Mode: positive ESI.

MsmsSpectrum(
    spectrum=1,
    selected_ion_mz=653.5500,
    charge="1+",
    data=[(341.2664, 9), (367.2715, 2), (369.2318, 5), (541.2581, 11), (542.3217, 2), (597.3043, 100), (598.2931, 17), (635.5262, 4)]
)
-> Ion formula probably C41H74NaO4+. Another ion of the same compound would help confirm this. Much of the strong signal is not assigned to this ion. RT = 30.0 min

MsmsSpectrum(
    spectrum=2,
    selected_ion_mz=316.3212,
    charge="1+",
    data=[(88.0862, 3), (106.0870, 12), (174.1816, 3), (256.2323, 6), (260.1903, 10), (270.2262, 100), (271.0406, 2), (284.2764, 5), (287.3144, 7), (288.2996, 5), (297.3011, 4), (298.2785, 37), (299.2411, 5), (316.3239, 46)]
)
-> Ion formula probably C19H42NO2+. This scan alone may not settle the call. Much of the strong signal is not assigned to this ion. RT = 30.0 min

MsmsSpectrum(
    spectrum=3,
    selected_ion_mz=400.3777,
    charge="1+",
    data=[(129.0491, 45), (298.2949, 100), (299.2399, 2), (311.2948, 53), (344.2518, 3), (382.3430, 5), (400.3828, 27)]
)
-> Ion formula probably C24H50NO3+. This scan alone may not settle the call. Much of the strong signal is not assigned to this ion. RT = 30.1 min

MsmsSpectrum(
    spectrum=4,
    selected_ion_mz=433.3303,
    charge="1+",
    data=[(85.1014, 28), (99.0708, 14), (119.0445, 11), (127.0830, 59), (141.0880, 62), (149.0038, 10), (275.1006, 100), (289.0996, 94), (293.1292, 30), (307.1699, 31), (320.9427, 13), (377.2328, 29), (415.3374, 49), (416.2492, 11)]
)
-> Ion formula probably C27H45O4+. This scan alone may not settle the call. Much of the strong signal is not assigned to this ion. RT = 30.1 min

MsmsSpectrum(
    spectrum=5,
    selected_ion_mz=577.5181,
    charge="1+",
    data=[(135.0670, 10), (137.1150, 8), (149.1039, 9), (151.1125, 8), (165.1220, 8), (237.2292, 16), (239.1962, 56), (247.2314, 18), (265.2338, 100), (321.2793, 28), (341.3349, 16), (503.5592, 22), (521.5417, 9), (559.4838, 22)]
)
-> The ion is C37H69O4+. This scan alone may not settle the call. Much of the strong signal is not assigned to this ion. RT = 30.2 min

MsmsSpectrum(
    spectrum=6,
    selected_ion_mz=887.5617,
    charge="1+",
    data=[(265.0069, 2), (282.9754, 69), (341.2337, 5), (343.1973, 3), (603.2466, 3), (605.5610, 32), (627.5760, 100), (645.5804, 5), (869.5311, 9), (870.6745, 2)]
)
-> Ion formula probably C47H84O13P+. This scan alone may not settle the call. RT = 30.2 min

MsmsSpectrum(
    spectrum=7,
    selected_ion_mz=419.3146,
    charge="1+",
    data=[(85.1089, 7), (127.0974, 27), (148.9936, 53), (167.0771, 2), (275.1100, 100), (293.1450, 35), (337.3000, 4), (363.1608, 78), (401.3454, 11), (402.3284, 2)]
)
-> The ion is C26H43O4+. This scan alone may not settle the call. Much of the strong signal is not assigned to this ion. RT = 30.3 min

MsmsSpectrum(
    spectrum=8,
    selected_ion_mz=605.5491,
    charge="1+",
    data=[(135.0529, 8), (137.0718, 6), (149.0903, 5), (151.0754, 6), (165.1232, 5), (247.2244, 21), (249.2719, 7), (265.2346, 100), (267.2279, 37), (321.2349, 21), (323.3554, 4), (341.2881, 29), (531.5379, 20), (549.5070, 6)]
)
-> The ion is C39H73O4+. This scan alone may not settle the call. Much of the strong signal is not assigned to this ion. RT = 30.3 min

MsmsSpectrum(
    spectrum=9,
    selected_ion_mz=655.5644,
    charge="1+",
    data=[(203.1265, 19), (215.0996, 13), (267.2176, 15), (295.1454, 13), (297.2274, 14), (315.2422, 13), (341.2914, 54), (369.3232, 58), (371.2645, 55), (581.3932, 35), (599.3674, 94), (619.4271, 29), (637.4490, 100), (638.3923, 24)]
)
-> The ion is C43H75O4+. This scan alone may not settle the call. Much of the strong signal is not assigned to this ion. RT = 30.5 min

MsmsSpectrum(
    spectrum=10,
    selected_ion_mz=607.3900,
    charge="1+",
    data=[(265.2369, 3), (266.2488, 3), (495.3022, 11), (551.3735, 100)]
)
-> Ion formula probably C38H56O4P+. This scan alone may not settle the call. Much of the strong signal is not assigned to this ion. RT = 30.6 min

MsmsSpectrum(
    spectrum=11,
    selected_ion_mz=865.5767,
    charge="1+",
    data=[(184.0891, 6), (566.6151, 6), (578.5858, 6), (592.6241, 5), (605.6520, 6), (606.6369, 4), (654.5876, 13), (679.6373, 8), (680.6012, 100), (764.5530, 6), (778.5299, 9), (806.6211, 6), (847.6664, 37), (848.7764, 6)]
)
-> Ion formula probably C45H86O13P+. Another ion of the same compound would help confirm this. RT = 30.7 min

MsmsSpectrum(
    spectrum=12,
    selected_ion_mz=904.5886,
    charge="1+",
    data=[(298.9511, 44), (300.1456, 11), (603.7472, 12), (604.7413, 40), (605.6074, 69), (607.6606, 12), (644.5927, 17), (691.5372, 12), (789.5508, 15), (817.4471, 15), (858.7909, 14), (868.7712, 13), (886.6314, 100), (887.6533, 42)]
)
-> Ion formula probably C47H87NO13P+. Much of the strong signal is not assigned to this ion. RT = 30.9 min

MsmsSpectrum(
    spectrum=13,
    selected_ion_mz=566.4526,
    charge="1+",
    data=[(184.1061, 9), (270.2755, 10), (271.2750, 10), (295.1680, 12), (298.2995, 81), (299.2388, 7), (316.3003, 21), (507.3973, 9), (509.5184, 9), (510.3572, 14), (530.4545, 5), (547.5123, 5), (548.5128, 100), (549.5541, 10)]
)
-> The ion is C30H65NO6P+. This scan alone may not settle the call. RT = 31.1 min

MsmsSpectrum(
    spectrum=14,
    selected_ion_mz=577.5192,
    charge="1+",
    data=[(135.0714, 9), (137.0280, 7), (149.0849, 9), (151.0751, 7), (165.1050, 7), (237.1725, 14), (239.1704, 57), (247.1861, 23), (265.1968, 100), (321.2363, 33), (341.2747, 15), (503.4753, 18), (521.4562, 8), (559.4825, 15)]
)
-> Ion formula probably C37H69O4+. This scan alone may not settle the call. RT = 31.3 min

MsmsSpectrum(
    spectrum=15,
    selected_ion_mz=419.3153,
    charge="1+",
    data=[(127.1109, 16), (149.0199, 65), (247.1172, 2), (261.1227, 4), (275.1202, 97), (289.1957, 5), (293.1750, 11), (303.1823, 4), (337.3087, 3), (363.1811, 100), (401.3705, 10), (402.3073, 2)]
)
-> The ion is C26H43O4+. This scan alone may not settle the call. Much of the strong signal is not assigned to this ion. RT = 31.3 min

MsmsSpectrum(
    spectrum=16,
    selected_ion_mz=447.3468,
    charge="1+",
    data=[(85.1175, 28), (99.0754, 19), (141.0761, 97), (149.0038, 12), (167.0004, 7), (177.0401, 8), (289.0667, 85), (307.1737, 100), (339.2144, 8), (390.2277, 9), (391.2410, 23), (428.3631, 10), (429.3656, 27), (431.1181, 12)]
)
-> Ion formula probably C28H47O4+. This scan alone may not settle the call. Much of the strong signal is not assigned to this ion. RT = 31.3 min

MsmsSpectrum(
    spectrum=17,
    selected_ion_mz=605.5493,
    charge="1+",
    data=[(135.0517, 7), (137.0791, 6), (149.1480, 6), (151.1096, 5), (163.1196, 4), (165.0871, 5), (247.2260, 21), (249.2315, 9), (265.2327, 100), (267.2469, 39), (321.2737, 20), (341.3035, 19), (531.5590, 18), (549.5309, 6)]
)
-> Peaks explained: 341.3035 C21H41O3+, 247.2260 C14H31O3+. Ion formula probably C39H73O4+. Much of the strong signal is not assigned to this ion. RT = 31.3 min

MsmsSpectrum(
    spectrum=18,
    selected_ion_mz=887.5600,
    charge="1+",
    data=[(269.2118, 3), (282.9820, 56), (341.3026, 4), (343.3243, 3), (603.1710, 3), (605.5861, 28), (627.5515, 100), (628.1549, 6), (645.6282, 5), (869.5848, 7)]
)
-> A weak lead: PI 38:4, C47H83O13P, [M+H]+. This scan alone may not settle the call. Estimated probability 0.65. RT = 31.3 min

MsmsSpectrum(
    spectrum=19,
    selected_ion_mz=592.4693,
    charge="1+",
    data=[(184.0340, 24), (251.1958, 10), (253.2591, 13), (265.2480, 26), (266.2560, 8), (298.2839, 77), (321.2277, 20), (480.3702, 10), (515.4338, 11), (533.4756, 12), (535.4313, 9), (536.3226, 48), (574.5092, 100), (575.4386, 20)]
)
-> The ion is C32H67NO6P+. This scan alone may not settle the call. RT = 31.4 min

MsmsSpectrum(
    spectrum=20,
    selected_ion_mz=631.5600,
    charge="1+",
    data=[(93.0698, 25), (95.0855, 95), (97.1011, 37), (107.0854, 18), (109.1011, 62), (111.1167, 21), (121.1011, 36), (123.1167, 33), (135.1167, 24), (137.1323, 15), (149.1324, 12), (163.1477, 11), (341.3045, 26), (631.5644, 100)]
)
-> Ranked ion formulas (unconfirmed): C36H75N2O6+, score 0.38. Small ions: 123.1167 C9H15+, 121.1011 C9H13+, 109.1011 C8H13+, 97.1011 C7H13+, 95.0855 C7H11+. RT = 31.5 min

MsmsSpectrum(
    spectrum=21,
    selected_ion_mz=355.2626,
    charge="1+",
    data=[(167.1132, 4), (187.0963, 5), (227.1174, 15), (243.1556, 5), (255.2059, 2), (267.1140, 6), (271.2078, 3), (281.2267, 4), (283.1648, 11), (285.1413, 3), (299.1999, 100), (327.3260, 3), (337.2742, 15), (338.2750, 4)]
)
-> Assigned ions: 299.1999 C20H27O2+, 281.2267 C21H29+. Ion formula probably C24H35O2+. Estimated probability 0.76. RT = 31.6 min

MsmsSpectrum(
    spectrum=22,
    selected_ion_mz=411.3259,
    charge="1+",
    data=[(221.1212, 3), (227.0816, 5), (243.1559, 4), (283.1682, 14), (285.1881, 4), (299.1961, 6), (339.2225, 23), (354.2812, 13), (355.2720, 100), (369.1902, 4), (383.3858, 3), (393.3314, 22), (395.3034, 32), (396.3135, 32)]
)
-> Ion formula probably C28H43O2+. This scan alone may not settle the call. Much of the strong signal is not assigned to this ion. RT = 31.7 min

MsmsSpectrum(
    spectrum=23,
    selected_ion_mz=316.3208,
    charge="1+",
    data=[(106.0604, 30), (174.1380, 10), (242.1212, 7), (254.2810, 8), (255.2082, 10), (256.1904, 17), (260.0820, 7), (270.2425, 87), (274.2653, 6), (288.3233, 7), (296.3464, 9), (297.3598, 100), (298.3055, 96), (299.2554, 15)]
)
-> Ion formula probably C19H42NO2+. Much of the strong signal is not assigned to this ion. RT = 31.9 min

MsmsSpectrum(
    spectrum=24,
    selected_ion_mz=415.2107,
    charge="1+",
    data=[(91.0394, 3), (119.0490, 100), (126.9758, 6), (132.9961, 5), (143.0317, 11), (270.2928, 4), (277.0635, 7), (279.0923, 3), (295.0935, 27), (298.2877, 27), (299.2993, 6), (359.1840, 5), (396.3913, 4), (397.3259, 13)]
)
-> Fragment formulas: 359.1840 C21H27O5+, 119.0490 C8H7O+. Ion formula probably C24H31O6+. Estimated probability 0.76. RT = 31.9 min.
Possible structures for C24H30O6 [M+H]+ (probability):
- Cc1cccc(C(=O)OOC(C)(C)CCC(C)(C)OOC(=O)c2cccc(C)c2)c1 10%
- something else 90%

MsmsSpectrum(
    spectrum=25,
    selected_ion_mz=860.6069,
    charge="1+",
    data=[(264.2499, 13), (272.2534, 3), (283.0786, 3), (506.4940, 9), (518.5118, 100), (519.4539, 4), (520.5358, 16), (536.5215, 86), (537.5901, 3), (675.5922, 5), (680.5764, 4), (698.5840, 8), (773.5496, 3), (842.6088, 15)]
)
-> The ion is C46H86NO13+. This scan alone may not settle the call. RT = 32.1 min

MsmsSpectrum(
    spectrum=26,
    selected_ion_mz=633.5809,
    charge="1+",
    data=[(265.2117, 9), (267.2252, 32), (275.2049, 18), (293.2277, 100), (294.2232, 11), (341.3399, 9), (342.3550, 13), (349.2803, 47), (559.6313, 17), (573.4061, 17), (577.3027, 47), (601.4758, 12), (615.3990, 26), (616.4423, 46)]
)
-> Ion formula probably C41H77O4+. This scan alone may not settle the call. Much of the strong signal is not assigned to this ion. RT = 32.2 min

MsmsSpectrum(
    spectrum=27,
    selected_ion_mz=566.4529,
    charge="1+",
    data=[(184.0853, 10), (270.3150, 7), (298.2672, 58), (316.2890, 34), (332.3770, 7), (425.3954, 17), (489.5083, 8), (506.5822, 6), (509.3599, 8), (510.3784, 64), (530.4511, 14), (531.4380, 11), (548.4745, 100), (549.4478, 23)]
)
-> Ion formula probably C30H65NO6P+. This scan alone may not settle the call. RT = 32.2 min

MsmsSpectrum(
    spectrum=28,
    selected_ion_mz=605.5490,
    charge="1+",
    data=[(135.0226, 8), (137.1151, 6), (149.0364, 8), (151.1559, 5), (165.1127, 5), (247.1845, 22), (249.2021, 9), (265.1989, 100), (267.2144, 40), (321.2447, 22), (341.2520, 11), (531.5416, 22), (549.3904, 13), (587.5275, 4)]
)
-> The ion is C39H73O4+. This scan alone may not settle the call. Much of the strong signal is not assigned to this ion. RT = 32.4 min

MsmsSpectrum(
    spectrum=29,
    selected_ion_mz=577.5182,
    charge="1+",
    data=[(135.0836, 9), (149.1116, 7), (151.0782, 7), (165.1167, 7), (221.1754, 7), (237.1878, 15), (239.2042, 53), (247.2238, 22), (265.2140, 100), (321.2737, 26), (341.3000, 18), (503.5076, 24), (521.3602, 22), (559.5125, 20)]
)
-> The ion is C37H69O4+. This scan alone may not settle the call. RT = 32.4 min

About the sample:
Organism: Homo sapiens
Acquired on: LTQ Orbitrap Velos
Preparation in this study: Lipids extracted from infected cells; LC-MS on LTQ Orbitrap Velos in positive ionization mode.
Treatment: icSARS-CoV delta ORF6 mutant infection
Material: cells
Dose: MOI 5
Strain: 2B4
Method: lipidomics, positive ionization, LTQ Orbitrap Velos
Time: 24 h post-infection
Data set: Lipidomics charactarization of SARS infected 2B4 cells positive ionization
